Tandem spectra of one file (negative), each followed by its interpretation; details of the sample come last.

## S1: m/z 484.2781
357.2143/999 = C16H29N4O5-
297.1458/745 = C14H21N2O5-
467.2503/312 = C22H35N4O7- loss of NH3
187.1091/311 = C8H15N2O3-
339.2038/307 = C16H27N4O4-
358.2177/125
296.1617/118 = C14H22N3O4-
466.2669/113 = C22H36N5O6- loss of H2O
298.1493/72
356.2304/70 = C16H30N5O4-
338.2197/64 = C16H28N5O3-
382.2096/52 = C17H28N5O5-
213.0884/52 = C9H13N2O4-
468.2540/49
169.0986/42 = C8H13N2O2-
253.1560/42 = C13H21N2O3-
340.2074/37
212.1044/36
422.2776/23
412.8642/21
-> C22H38N5O7-; most likely C22H39N5O7 as [M-H]-. No structure assigned. Collision energy 35.

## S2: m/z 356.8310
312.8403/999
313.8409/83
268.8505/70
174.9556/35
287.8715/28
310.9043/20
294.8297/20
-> Reads as inorganic or metal-containing ion. Collision energy 35.

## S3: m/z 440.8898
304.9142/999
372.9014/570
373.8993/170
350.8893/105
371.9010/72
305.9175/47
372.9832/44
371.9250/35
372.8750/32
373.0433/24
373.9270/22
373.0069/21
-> Reads as inorganic or metal-containing ion. Collision energy 35.

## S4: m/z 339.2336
163.1131/999 = C11H15O-
310.9163/203
294.8669/122
292.9057/102
164.1164/72
296.0105/58
321.1932/39
292.9749/30
295.9224/25
174.9563/22
-> C23H31O2-; most likely C23H32O2 as [M-H]-. No structure assigned. Class: Benzene and substituted derivatives. Collision energy 35.
Structure candidates for C23H32O2 [M-H]-, most likely first: 2,2`-Methylenebis(6-tert-butyl-p-cresol), Cc1cc(Cc2cc(C)cc(C(C)(C)C)c2O)c(O)c(C(C)(C)C)c1 0.44; something else 0.56

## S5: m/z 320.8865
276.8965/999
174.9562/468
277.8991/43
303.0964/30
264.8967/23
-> Reads as inorganic or metal-containing ion. Collision energy 35.

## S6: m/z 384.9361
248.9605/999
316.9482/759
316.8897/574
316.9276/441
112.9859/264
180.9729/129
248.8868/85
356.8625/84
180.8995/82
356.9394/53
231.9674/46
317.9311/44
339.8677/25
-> Reads as inorganic or metal-containing ion. Collision energy 35.

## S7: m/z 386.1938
258.1460/999 = C11H20N3O4-
368.1826/609 = C17H26N3O6- loss of H2O
240.1354/564 = C11H18N3O3-
358.1983/329 = C16H28N3O6- loss of CO
318.8709/169
212.1408/119 = C10H18N3O2-
340.1877/101 = C16H26N3O5- loss of CH2O2
284.1254/98 = C12H18N3O5-
259.1497/80
369.1859/71
230.1508/42 = C10H20N3O3-
359.2016/37
241.1390/36
318.9078/25
-> Best ion formula, uncertain: C17H28N3O7-. Collision energy 35.

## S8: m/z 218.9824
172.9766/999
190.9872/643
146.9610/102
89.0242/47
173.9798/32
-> Reads as inorganic or metal-containing ion. Collision energy 35.

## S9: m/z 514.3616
468.3553/999 = C24H46N5O4- loss of CH2O2
469.3584/188
378.9189/91
-> Best ion formula, uncertain: C25H48N5O6-. Collision energy 35.

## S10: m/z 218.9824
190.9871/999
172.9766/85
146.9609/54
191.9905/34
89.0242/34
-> Reads as inorganic or metal-containing ion. Collision energy 35.

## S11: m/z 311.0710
182.0281/999 = C8H8NO2S-
242.9433/93
183.0317/61
293.2121/43
174.9562/33
-> [M-H]- of C13H16N2O5S; best candidate, uncertain: Acetaminophen mercapturate, CC(=O)Nc1ccc(O)c(SCC(NC(C)=O)C(=O)O)c1. Class: Carboxylic acids and derivatives. Collision energy 35.
Structure candidates for C13H16N2O5S [M-H]-, most likely first: Acetaminophen mercapturate, CC(=O)Nc1ccc(O)c(SCC(NC(C)=O)C(=O)O)c1 0.54; something else 0.46

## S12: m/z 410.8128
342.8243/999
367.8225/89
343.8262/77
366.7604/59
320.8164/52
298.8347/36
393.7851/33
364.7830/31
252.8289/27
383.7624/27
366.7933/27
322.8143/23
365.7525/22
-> Reads as inorganic or metal-containing ion. Collision energy 35.

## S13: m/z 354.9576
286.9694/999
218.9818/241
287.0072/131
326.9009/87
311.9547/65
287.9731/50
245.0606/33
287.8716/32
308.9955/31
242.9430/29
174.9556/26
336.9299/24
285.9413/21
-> Reads as inorganic or metal-containing ion. Collision energy 35.

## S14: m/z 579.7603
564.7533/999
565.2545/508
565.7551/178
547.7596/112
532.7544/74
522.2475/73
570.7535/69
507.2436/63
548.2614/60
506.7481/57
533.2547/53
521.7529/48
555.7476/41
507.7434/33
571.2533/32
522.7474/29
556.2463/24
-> Reads as inorganic or metal-containing ion. Collision energy 35.

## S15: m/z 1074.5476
1044.5365/999 = C49H70N15O11- loss of CH2O
1045.5399/399
1056.5367/51 = C50H70N15O11- loss of H2O
1032.5264/40 = C49H70N13O12- loss of CH2N2
1002.5145/38
-> Tentatively Bradykinin hydroxyproline, N=C(N)NCCCC(N)C(=O)N1CCCC1C(=O)N1CC(O)CC1C(=O)NCC(=O)NC(Cc1ccccc1)C(=O)NC(CO)C(=O)N1CCCC1C(=O)NC(Cc1ccccc1)C(=O)NC(CCCNC(=N)N)C(=O)O or a related isomer (C50H73N15O12, [M-H]-). Collision energy 35.
Structure candidates for C50H73N15O12 [M-H]-, most likely first: Bradykinin hydroxyproline, N=C(N)NCCCC(N)C(=O)N1CCCC1C(=O)N1CC(O)CC1C(=O)NCC(=O)NC(Cc1ccccc1)C(=O)NC(CO)C(=O)N1CCCC1C(=O)NC(Cc1ccccc1)C(=O)NC(CCCNC(=N)N)C(=O)O 0.58; NC(N)=NCCCC(N)C(=O)N1CCCC1C(=O)N1CCCC1C(=O)NCC(=O)NC(Cc1ccccc1)C(=O)NC(CO)C(=O)N1CCCC1C(=O)NC(Cc1ccc(O)cc1)C(=O)NC(CCCN=C(N)N)C(=O)O 0.04; something else 0.38
